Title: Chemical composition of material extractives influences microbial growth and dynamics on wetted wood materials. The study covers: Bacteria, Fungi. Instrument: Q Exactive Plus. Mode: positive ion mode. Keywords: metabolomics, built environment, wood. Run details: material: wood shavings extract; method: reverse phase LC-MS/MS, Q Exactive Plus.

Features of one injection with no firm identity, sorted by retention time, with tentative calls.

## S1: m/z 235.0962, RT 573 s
217.106 <100.00>  173.081 <48.71>  175.075 <43.26>(C11H11O2+)  235.097 <37.96>(C13H15O4+ precursor)  155.070 <36.57>(C8H11O3+)  111.044 <23.95>(C6H7O2+)  193.050 <23.82>(C10H9O4+)  203.071 <22.64>(C12H11O3+)  101.060 <20.95>(C5H9O2+)  147.080 <20.26>(C10H11O+)  161.096 <17.46>(C11H13O+)  161.059 <17.42>(C10H9O2+)  218.109 <15.21>  217.086 <10.73>(C13H13O3+)  89.060 <10.25>(C4H9O2+)  179.107 <8.83>(C11H15O2+)  199.096 <8.56>  119.086 <8.15>(C9H11+)  217.194 <7.82>  189.091 <7.53>(C12H13O2+)  83.049 <7.15>(C5H7O+)  105.070 <6.95>(C8H9+)  217.158 <6.24>  189.056 <5.91>  145.065 <5.69>(C10H9O+)  174.085 <5.67>  59.049 <5.51>(C3H7O+)  137.060 <5.48>(C8H9O2+)  107.085 <5.44>(C8H11+)  95.085 <5.34>(C7H11+)  230.811 <5.09>  177.091 <5.06>(C11H13O2+)  217.050 <4.85>  85.028 <4.51>(C4H5O2+)  57.070 <4.16>(C4H9+)  61.914 <3.67>
ID: Likely formula C13H14O4 ([M+H]+, ion C13H15O4+).

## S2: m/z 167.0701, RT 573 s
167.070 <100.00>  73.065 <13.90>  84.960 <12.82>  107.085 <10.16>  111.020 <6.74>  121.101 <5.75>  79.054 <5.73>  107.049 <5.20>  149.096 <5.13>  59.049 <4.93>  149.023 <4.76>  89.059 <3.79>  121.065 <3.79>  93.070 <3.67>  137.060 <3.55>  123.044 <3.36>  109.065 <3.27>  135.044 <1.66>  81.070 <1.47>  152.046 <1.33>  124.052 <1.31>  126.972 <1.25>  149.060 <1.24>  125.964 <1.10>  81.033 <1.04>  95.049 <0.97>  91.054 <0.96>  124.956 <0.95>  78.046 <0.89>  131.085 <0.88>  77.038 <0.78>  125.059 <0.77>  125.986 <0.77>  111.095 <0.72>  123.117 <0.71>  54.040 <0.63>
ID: Likely formula C9H10O3 ([M+H]+, ion C9H11O3+).

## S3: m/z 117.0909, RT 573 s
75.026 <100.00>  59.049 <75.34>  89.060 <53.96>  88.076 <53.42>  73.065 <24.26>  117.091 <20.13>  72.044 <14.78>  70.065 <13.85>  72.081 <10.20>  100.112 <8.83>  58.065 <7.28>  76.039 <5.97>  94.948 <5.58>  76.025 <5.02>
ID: The ion at 59.049 would be the monomer if this is a proton-bound dimer. Mass differences fit C2H4 to 89.060. By mass alone: 89.060 C4H9O2+, 88.076 C4H10NO+, 73.065 C4H9O+, 72.081 C4H10N+, 72.044 C3H6NO+, 70.065 C4H8N+, 59.049 C3H7O+, 58.065 C3H8N+.

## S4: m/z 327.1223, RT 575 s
98.984 <100.00>  137.059 <46.31>(C8H9O2+)  75.026 <25.54>  327.123 <25.22>(C19H19O5+ precursor)  163.076 <24.90>(C10H11O2+)  121.065 <21.95>(C8H9O+)  283.096 <19.64>(C17H15O4+)  299.128 <10.69>(C18H19O4+)  151.039 <10.36>(C8H7O3+)  109.064 <7.07>(C7H9O+)  277.086 <6.66>(C18H13O3+)  249.092 <6.16>  233.036 <5.35>  236.976 <5.34>  244.061 <5.30>  200.971 <5.22>  133.064 <5.04>(C9H9O+)  116.051 <4.39>  81.890 <4.27>
ID: Likely formula C19H18O5 ([M+H]+, ion C19H19O5+). This scan alone may not settle the call.

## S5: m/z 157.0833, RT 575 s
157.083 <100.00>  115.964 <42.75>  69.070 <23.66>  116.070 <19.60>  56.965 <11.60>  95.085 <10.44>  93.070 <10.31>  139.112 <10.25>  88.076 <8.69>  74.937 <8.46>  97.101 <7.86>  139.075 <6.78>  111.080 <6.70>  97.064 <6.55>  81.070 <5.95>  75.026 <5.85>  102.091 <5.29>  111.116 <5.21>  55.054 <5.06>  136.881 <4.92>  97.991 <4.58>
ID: Ion formula probably C6H14NaO3+. Another ion of the same compound would help confirm this.

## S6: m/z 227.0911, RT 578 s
186.221 <100.00>  167.070 <84.03>(C9H11O3+)  177.054 <30.66>(C10H9O3+)  149.059 <18.91>(C9H9O2+)  57.070 <8.62>(C4H9+)  140.047 <8.52>  181.050 <8.03>(C9H9O4+)  121.064 <7.87>(C8H9O+)  209.081 <7.68>(C11H13O4+)  195.065 <6.27>(C10H11O4+)  137.060 <5.79>(C8H9O2+)  155.070 <5.70>(C8H11O3+)  71.085 <5.31>(C5H11+)  131.049 <5.01>(C9H7O+)  168.073 <4.91>  93.070 <4.39>(C7H9+)
ID: Likely formula C11H14O5 ([M+H]+, ion C11H15O5+).

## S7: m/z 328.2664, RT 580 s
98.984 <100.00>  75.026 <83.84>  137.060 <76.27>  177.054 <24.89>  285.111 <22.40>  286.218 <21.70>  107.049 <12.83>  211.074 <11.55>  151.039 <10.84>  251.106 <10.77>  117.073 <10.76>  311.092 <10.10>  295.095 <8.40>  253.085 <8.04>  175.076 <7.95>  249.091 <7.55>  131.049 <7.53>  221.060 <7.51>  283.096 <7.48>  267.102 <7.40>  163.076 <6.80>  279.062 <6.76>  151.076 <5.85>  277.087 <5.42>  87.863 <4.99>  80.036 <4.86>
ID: Mass differences fit C3H6 to 286.218. By mass alone: 107.049 C7H7O+.

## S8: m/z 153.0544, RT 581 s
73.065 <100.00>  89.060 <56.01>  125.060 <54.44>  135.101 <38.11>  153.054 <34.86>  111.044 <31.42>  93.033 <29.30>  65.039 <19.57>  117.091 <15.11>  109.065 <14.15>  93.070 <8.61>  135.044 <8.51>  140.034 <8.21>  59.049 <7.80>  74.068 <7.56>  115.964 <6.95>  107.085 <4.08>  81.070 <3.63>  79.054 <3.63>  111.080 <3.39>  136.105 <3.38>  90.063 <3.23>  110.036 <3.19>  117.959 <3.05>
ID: Composition C8H9O3+; not identified further. Possibly formed in the source.
